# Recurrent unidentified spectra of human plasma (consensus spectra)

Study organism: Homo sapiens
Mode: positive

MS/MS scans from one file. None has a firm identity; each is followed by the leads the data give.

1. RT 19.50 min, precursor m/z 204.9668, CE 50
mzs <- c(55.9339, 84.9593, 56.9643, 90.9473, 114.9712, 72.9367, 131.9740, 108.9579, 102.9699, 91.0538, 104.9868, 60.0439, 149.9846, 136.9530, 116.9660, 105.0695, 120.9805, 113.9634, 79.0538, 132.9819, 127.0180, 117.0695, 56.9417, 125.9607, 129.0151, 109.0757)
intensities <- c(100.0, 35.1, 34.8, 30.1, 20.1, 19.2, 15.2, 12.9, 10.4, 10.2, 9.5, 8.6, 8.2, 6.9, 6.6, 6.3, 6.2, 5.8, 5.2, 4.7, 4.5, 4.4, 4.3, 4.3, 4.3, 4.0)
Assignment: Likely inorganic or metal-containing ion. (p = 0.80)

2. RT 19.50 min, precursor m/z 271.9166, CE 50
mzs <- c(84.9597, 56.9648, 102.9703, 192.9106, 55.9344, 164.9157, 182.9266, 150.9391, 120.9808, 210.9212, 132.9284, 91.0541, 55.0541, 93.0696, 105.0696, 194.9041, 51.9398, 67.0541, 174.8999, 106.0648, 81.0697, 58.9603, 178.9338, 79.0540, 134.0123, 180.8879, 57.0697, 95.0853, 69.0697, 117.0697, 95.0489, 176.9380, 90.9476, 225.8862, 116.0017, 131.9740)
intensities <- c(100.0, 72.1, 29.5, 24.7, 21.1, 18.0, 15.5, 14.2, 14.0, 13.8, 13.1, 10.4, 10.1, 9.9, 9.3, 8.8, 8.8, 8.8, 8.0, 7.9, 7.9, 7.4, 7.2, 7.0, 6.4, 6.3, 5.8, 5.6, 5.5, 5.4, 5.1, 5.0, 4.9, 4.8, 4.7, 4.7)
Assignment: Likely inorganic or metal-containing ion. (p = 0.80)

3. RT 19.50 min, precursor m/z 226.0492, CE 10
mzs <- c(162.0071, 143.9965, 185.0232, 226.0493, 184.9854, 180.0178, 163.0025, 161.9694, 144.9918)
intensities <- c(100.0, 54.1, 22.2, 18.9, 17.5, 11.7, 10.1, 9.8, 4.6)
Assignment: Probably not a sample metabolite as such: calcium adduct ion, CaC7H12N3O3+. (p = 0.79)

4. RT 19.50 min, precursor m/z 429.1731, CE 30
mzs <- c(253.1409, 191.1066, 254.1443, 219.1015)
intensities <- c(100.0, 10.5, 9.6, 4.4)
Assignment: Likely formula C18H30O10 ([M+Na]+, ion C18H30NaO10+). (p = 0.74).
Peak formulas, by exact mass: 253.1409: C12H22NaO4+; 219.1015: C13H15O3+; 191.1066: C12H15O2+

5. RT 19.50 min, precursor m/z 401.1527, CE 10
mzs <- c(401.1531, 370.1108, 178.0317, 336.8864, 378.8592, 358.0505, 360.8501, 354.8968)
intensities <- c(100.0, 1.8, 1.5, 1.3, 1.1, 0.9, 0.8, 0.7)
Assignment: Tentatively N-Desmethyl Diltiazem, CNCCN1C(=O)C(OC(C)=O)C(c2ccc(OC)cc2)Sc2ccccc21 (C21H24N2O4S, [M+H]+).

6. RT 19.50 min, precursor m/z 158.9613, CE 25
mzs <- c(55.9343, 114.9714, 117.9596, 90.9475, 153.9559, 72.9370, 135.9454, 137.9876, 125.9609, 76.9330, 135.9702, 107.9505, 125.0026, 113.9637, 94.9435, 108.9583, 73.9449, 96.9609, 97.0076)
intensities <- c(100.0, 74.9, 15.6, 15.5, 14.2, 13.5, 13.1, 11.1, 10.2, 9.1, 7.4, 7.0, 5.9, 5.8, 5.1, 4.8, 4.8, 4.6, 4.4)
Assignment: Likely inorganic or metal-containing ion. (p = 0.80)

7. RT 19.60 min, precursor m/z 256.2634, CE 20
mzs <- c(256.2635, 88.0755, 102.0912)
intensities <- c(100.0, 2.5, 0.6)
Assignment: Likely formula C16H33NO ([M+H]+, ion C16H34NO+). Likely class: Fatty Acyls. (p = 0.95).
Peak formulas, by exact mass: 256.2635: C16H34NO+ (precursor); 102.0912: C5H12NO+; 88.0755: C4H10NO+
Structure candidates for C16H33NO [M+H]+, most likely first: 0.46 Palmitamide, CCCCCCCCCCCCCCCC(N)=O; 0.54 none of these

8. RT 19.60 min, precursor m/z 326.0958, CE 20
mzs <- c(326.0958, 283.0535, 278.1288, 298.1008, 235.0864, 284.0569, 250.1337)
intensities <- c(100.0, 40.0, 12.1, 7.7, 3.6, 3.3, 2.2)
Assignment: Tentative composition C17H16N3O2S+. A better scan would help confirm this. (p = 0.78).
Peak formulas, by exact mass: 326.0958: C17H16N3O2S+ (precursor); 298.1008: C16H16N3OS+ loss of CO; 283.0535: C15H11N2O2S+ loss of C2H5N; 278.1288: C17H16N3O+ loss of OS; 250.1337: C16H16N3+ loss of CO2S; 235.0864: C15H11N2O+ loss of C2H5NOS

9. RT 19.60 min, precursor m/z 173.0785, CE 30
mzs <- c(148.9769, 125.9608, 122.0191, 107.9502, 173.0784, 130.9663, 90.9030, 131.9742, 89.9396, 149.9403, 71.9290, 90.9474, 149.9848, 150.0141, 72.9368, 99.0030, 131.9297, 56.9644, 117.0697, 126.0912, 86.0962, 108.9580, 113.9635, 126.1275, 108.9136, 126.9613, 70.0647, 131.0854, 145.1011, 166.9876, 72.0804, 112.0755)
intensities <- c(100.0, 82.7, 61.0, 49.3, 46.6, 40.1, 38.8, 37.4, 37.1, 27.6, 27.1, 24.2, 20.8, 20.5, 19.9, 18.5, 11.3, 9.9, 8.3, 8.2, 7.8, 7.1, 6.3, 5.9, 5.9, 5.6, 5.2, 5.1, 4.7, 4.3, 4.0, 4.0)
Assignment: Tentative composition C6H14NaO4+. The call may need more than this one scan. Much of the strong signal is not assigned to this ion.

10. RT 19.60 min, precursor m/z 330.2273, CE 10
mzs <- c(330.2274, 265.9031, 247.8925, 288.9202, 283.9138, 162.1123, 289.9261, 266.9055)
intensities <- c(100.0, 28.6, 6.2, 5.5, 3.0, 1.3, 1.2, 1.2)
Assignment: Tentative composition C17H32NO5+. A better scan would help confirm this.

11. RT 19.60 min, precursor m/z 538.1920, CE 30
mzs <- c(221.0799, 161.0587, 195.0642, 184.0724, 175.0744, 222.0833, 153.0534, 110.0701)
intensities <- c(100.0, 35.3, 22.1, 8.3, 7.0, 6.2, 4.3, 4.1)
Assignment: Tentative composition C25H32NO12+. (p = 0.58).
Peak formulas, by exact mass: 221.0799: C12H13O4+; 195.0642: C10H11O4+; 175.0744: C11H11O2+

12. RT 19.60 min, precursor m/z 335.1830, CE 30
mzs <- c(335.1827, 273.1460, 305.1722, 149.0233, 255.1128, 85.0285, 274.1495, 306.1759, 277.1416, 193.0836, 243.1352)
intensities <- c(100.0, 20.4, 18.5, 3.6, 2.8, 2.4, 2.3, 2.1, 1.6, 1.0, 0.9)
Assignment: Tentative composition C17H28NaO5+. Another ion of the same compound would help confirm this. (p = 0.75).
Peak formulas, by exact mass: 335.1827: C17H28NaO5+ (precursor); 305.1722: C16H26NaO4+ loss of CH2O; 277.1416: C14H22NaO4+ loss of C3H6O; 273.1460: C15H22NaO3+ loss of C2H6O2; 243.1352: C14H20NaO2+ loss of C3H8O3; 193.0836: C9H14NaO3+; 149.0233: C8H5O3+; 85.0285: C4H5O2+

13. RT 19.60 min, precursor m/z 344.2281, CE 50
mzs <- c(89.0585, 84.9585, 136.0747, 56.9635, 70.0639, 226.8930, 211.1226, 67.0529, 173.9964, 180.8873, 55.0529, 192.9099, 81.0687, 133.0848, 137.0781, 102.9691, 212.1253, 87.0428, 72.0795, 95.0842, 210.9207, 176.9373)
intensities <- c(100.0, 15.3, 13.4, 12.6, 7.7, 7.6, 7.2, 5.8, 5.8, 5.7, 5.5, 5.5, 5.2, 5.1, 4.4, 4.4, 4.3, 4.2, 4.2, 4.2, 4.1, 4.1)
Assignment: Ion formula C14H34NO8+; adduct and structure open.

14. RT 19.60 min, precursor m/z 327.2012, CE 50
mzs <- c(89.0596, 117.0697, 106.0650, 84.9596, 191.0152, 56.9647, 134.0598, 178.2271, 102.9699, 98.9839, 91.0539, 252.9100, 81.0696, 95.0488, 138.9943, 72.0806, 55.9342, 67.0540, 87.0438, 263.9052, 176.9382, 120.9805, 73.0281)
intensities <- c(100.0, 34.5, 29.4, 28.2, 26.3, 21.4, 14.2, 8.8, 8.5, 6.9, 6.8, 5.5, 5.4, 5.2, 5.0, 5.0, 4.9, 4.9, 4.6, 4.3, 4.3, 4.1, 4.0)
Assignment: Tentatively heptaethylene glycol, OCCOCCOCCOCCOCCOCCOCCO (C14H30O8, [M+H]+). (p = 0.62).
Peak formulas, by exact mass: 117.0697: C9H9+; 95.0488: C6H7O+; 91.0539: C7H7+; 89.0596: C4H9O2+; 87.0438: C4H7O2+; 81.0696: C6H9+; 73.0281: C3H5O2+; 67.0540: C5H7+
Structure candidates for C14H30O8 [M+H]+, most likely first: 0.62 heptaethylene glycol, OCCOCCOCCOCCOCCOCCOCCO; 0.38 none of these

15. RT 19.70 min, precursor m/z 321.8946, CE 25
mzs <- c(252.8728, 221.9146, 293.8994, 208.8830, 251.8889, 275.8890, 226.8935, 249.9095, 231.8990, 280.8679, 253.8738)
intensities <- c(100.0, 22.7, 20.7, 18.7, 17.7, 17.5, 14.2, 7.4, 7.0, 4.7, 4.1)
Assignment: Likely inorganic or metal-containing ion. (p = 0.80)

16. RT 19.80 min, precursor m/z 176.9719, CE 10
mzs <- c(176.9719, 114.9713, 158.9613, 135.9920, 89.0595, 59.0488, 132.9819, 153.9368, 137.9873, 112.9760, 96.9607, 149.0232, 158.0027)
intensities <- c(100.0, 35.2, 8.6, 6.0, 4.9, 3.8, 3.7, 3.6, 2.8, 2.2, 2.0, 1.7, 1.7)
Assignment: Likely formula CH6O6P2 ([M+H]+, ion CH7O6P2+). (p = 0.77).
Peak formulas, by exact mass: 176.9719: CH7O6P2+ (precursor); 158.9613: CH5O5P2+ loss of H2O; 132.9819: H7O4P2+ loss of CO2; 114.9713: H5O3P2+ loss of CH2O3
Structure candidates for CH6O6P2 [M+H]+, most likely first: 0.46 Medronic acid, O=P(O)(O)CP(=O)(O)O; 0.54 none of these
